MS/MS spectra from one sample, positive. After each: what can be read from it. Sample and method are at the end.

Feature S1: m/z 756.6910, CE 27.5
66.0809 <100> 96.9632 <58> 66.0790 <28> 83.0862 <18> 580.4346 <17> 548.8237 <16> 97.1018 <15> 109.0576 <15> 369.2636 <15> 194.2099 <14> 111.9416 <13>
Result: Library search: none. No formula scored well. By mass alone: 97.1018 C7H13+, 83.0862 C6H11+. Observed at 1285 s.

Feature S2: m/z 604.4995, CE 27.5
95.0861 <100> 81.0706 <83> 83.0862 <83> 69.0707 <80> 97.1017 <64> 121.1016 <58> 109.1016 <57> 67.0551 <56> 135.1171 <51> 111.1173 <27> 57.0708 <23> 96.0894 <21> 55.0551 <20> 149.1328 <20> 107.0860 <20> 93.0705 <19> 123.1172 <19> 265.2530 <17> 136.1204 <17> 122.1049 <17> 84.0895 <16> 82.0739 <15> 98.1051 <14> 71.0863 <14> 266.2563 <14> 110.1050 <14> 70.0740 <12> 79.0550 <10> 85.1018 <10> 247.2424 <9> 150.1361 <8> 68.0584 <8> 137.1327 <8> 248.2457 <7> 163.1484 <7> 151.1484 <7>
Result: Tentative composition C36H68NaO5+. The selected precursor is its M+1 isotope peak. (p = 0.54) The spectrum may be mixed. Observed at 1296 s.

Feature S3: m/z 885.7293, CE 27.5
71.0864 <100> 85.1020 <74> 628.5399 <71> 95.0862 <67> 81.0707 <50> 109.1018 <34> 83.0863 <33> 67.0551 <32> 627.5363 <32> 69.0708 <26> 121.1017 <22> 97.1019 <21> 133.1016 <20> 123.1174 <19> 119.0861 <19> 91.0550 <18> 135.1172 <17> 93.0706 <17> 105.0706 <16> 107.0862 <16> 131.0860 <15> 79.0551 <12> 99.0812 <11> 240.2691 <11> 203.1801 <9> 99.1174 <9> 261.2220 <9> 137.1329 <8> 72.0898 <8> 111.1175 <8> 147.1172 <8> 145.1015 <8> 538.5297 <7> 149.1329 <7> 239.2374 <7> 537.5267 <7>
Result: Tentative composition C54H102KO6+. The spectrum may be mixed. Observed at 1341 s.
Peak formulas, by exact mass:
- 537.5267: C35H69O3+
- 261.2220: C18H29O+
- 239.2374: C16H31O+
- 203.1801: C15H23+
- 147.1172: C11H15+
- 145.1015: C11H13+
- 137.1329: C10H17+
- 133.1016: C10H13+
- 131.0860: C10H11+
- 119.0861: C9H11+
- 111.1175: C8H15+
- 109.1018: C8H13+
- 107.0862: C8H11+
- 105.0706: C8H9+
- 99.1174: C7H15+
- 99.0812: C6H11O+
- 97.1019: C7H13+
- 95.0862: C7H11+
- 93.0706: C7H9+
- 91.0550: C7H7+
- 85.1020: C6H13+
- 83.0863: C6H11+
- 81.0707: C6H9+
- 79.0551: C6H7+
- 71.0864: C5H11+
- 69.0708: C5H9+
- 67.0551: C5H7+

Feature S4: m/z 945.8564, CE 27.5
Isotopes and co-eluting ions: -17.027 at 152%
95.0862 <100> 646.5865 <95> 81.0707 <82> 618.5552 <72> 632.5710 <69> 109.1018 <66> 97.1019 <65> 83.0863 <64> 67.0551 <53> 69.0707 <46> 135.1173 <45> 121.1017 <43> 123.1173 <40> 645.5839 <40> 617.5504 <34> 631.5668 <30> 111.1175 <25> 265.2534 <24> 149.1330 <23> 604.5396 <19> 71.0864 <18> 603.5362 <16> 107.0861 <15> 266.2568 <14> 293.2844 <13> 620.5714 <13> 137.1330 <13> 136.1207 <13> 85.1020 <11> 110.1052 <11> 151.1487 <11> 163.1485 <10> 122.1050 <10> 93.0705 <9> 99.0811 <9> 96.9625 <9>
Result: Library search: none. No formula scored well. By mass alone: 163.1485 C12H19+, 151.1487 C11H19+, 137.1330 C10H17+, 111.1175 C8H15+, 109.1018 C8H13+, 107.0861 C8H11+, 99.0811 C6H11O+, 97.1019 C7H13+, 95.0862 C7H11+, 93.0705 C7H9+, 85.1020 C6H13+, 83.0863 C6H11+, 81.0707 C6H9+, 71.0864 C5H11+, 69.0707 C5H9+, 67.0551 C5H7+. Observed at 1358 s.

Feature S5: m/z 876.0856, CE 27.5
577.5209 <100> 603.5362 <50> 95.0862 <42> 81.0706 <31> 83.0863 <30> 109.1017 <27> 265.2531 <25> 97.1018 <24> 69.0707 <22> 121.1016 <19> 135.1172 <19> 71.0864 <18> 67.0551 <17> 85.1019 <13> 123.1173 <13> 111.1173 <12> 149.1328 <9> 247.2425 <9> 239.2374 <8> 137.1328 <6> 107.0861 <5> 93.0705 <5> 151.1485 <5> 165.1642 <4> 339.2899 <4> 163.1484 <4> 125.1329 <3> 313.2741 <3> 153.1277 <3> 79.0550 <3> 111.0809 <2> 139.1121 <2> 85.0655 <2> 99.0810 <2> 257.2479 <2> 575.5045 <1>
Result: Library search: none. No formula scored well. By mass alone: 137.1328 C10H17+, 111.1173 C8H15+, 109.1017 C8H13+, 107.0861 C8H11+, 97.1018 C7H13+, 95.0862 C7H11+, 93.0705 C7H9+, 85.1019 C6H13+, 83.0863 C6H11+, 81.0706 C6H9+, 71.0864 C5H11+, 69.0707 C5H9+, 67.0551 C5H7+. The spectrum may be mixed. Observed at 1295 s.

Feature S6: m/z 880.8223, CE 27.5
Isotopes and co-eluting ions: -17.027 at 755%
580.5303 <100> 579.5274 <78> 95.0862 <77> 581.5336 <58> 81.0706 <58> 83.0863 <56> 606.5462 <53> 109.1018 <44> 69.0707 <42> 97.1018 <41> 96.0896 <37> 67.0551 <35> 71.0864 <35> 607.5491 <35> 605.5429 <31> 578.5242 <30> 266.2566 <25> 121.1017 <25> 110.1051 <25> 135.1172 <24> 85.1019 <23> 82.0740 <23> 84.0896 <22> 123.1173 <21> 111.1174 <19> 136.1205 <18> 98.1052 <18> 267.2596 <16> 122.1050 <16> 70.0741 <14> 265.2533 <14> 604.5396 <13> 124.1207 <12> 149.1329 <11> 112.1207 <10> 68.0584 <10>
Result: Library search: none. No formula scored well. By mass alone: 111.1174 C8H15+, 109.1018 C8H13+, 97.1018 C7H13+, 95.0862 C7H11+, 85.1019 C6H13+, 83.0863 C6H11+, 81.0706 C6H9+, 71.0864 C5H11+, 69.0707 C5H9+, 67.0551 C5H7+. Observed at 1287 s.

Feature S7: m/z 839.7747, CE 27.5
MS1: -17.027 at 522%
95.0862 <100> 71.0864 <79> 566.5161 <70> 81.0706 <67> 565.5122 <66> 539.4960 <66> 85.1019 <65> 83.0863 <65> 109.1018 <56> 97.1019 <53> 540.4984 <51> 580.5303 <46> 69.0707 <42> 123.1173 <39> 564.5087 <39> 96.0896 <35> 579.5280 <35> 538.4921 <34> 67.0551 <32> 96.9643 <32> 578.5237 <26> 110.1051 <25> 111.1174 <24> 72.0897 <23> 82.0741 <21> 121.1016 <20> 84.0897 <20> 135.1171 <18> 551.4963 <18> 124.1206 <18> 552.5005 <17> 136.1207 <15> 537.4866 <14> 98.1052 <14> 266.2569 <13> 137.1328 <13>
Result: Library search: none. No formula scored well. By mass alone: 137.1328 C10H17+, 111.1174 C8H15+, 109.1018 C8H13+, 97.1019 C7H13+, 95.0862 C7H11+, 85.1019 C6H13+, 83.0863 C6H11+, 81.0706 C6H9+, 71.0864 C5H11+, 69.0707 C5H9+, 67.0551 C5H7+. Observed at 1285 s.

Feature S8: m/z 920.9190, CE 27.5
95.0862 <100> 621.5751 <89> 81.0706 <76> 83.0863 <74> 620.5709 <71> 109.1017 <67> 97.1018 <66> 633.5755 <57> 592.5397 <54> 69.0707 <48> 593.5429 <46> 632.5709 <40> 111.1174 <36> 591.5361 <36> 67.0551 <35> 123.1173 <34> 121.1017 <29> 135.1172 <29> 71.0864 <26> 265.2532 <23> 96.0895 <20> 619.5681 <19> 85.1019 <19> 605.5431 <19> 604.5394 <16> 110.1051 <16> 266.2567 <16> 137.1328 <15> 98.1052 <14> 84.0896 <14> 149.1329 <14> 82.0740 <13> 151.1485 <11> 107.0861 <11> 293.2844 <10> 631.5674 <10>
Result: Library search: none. No formula scored well. By mass alone: 151.1485 C11H19+, 137.1328 C10H17+, 111.1174 C8H15+, 109.1017 C8H13+, 107.0861 C8H11+, 97.1018 C7H13+, 95.0862 C7H11+, 85.1019 C6H13+, 83.0863 C6H11+, 81.0706 C6H9+, 71.0864 C5H11+, 69.0707 C5H9+, 67.0551 C5H7+. The spectrum may be mixed. Observed at 1361 s.

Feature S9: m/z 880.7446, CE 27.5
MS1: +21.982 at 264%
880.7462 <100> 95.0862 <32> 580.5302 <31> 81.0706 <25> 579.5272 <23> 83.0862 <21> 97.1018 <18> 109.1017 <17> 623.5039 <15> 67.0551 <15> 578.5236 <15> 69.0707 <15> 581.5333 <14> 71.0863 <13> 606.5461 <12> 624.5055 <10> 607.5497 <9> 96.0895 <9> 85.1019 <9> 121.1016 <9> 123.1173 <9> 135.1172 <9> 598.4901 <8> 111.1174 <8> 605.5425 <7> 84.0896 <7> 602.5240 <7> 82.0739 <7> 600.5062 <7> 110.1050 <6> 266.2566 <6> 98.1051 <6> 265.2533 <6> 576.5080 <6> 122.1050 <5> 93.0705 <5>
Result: Tentative composition C55H100NaO6+. Observed at 1277 s.

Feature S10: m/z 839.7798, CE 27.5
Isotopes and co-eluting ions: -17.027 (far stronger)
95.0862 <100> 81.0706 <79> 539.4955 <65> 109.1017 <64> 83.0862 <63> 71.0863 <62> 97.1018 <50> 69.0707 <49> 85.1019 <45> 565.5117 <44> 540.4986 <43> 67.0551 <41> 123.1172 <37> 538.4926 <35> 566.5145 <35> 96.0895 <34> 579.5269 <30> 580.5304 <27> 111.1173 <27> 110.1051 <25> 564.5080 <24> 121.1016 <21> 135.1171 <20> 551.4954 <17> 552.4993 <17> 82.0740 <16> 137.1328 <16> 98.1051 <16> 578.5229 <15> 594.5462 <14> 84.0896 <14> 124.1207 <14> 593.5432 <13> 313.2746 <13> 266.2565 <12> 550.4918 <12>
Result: Tentative composition C51H103N2O6+. Another ion of the same compound would help confirm this. (p = 0.84). Observed at 1249 s.
Peak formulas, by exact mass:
- 313.2746: C19H37O3+
- 137.1328: C10H17+
- 111.1173: C8H15+
- 109.1017: C8H13+
- 97.1018: C7H13+
- 95.0862: C7H11+
- 85.1019: C6H13+
- 83.0862: C6H11+
- 81.0706: C6H9+
- 71.0863: C5H11+
- 69.0707: C5H9+
- 67.0551: C5H7+

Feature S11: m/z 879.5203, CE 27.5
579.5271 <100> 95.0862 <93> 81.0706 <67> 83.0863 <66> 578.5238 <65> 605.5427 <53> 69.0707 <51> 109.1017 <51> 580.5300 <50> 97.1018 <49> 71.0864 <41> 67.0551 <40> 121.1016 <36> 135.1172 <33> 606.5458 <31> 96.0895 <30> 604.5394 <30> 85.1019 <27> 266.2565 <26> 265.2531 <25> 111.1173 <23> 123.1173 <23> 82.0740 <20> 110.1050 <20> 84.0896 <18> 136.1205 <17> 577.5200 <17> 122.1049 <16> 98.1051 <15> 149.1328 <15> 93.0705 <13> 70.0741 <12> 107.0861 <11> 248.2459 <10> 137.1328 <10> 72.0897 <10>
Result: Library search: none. No formula scored well. By mass alone: 137.1328 C10H17+, 111.1173 C8H15+, 109.1017 C8H13+, 107.0861 C8H11+, 97.1018 C7H13+, 95.0862 C7H11+, 93.0705 C7H9+, 85.1019 C6H13+, 83.0863 C6H11+, 81.0706 C6H9+, 71.0864 C5H11+, 69.0707 C5H9+, 67.0551 C5H7+. The spectrum may be mixed. Observed at 1298 s.

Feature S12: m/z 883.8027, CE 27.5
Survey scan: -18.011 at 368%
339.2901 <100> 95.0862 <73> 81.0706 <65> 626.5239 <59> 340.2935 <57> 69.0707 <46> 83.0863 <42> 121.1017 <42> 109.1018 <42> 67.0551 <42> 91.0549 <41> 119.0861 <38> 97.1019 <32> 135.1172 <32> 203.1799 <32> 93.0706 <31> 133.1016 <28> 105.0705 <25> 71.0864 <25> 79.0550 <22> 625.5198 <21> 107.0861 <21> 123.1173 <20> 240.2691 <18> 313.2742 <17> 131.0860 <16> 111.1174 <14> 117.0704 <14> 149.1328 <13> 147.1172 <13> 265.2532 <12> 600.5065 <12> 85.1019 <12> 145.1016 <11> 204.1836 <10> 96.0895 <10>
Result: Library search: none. No formula scored well. By mass alone: 147.1172 C11H15+, 145.1016 C11H13+, 133.1016 C10H13+, 131.0860 C10H11+, 119.0861 C9H11+, 117.0704 C9H9+, 111.1174 C8H15+, 109.1018 C8H13+, 107.0861 C8H11+, 105.0705 C8H9+, 97.1019 C7H13+, 95.0862 C7H11+, 93.0706 C7H9+, 91.0549 C7H7+, 85.1019 C6H13+, 83.0863 C6H11+, 81.0706 C6H9+, 79.0550 C6H7+, 71.0864 C5H11+, 69.0707 C5H9+, 67.0551 C5H7+. Often a marker: 91.0549 (benzyl or tropylium); isomers are possible. Observed at 1283 s.

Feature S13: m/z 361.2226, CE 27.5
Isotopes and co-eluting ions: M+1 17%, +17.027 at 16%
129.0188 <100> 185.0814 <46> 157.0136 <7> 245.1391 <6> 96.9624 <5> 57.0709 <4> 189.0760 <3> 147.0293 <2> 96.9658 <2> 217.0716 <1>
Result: [M+H]+ of C18H32O7, probably Tributyl citrate, CCCCOC(=O)CC(O)(CC(=O)OCCCC)C(=O)OCCCC. Likely class: Carboxylic acids and derivatives. (p = 0.83). Observed at 1280 s.
Peak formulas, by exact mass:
- 245.1391: C12H21O5+ (*C(O)(CC(=O)OCCCC)C(=O)OCCCC)
- 185.0814: C9H13O4+
- 157.0136: C6H5O5+
- 129.0188: C5H5O4+
Possible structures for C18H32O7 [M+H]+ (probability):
- Tributyl citrate, CCCCOC(=O)CC(O)(CC(=O)OCCCC)C(=O)OCCCC 83%
- tris(2-methylpropyl) 2-hydroxypropane-1,2,3-tricarboxylate, CC(C)COC(=O)CC(O)(CC(=O)OCC(C)C)C(=O)OCC(C)C 5%
- none of these 12%

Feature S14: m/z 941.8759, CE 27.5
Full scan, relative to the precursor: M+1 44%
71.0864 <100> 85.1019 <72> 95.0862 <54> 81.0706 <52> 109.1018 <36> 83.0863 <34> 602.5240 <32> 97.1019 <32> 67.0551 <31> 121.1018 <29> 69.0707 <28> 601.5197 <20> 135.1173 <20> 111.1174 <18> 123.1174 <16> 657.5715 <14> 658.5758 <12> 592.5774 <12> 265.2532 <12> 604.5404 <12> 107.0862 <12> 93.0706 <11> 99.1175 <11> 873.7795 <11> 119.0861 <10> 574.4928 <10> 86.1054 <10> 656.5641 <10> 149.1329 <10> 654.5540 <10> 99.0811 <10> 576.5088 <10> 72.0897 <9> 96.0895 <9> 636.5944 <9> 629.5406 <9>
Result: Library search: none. No formula scored well. By mass alone: 119.0861 C9H11+, 111.1174 C8H15+, 109.1018 C8H13+, 107.0862 C8H11+, 99.1175 C7H15+, 99.0811 C6H11O+, 97.1019 C7H13+, 95.0862 C7H11+, 93.0706 C7H9+, 85.1019 C6H13+, 83.0863 C6H11+, 81.0706 C6H9+, 71.0864 C5H11+, 69.0707 C5H9+, 67.0551 C5H7+. Observed at 1417 s.

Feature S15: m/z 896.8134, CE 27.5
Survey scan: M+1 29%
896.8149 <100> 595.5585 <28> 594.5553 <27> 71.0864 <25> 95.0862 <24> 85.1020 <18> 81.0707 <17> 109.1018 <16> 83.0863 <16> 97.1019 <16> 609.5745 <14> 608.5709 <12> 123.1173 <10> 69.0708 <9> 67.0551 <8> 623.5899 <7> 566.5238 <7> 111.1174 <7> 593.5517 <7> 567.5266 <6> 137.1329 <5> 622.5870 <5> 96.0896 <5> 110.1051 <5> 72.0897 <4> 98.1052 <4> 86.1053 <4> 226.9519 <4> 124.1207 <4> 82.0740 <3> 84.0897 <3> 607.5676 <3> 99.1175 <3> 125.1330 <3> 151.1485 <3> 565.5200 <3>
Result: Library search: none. No formula scored well. By mass alone: 151.1485 C11H19+, 137.1329 C10H17+, 125.1330 C9H17+, 111.1174 C8H15+, 109.1018 C8H13+, 99.1175 C7H15+, 97.1019 C7H13+, 95.0862 C7H11+, 85.1020 C6H13+, 83.0863 C6H11+, 81.0707 C6H9+, 71.0864 C5H11+, 69.0708 C5H9+, 67.0551 C5H7+. Observed at 1451 s.

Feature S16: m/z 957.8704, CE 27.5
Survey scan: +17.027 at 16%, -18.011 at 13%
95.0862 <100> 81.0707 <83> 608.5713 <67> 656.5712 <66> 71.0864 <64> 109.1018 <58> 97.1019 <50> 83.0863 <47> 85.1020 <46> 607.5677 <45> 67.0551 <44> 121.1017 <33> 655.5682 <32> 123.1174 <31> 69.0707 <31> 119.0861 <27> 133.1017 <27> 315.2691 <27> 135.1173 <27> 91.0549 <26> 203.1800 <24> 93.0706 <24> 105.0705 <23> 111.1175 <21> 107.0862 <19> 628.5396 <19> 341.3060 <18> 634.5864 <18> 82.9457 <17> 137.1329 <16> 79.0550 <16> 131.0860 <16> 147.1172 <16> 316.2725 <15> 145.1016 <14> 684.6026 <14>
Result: Tentative composition C61H114NO6+. Observed at 1398 s.

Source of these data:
Source: Homo sapiens
Instrument: Thermo Q Exactive Orbitrap
Study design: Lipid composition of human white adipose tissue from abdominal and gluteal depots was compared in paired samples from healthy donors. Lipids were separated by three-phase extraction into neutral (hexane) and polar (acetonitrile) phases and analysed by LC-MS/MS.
Clinical group: healthy
Material: adipose tissue
Extract: hexane phase (neutral lipids)
This injection: extraction phase: HEX; sample source: Gluteal WAT
Project: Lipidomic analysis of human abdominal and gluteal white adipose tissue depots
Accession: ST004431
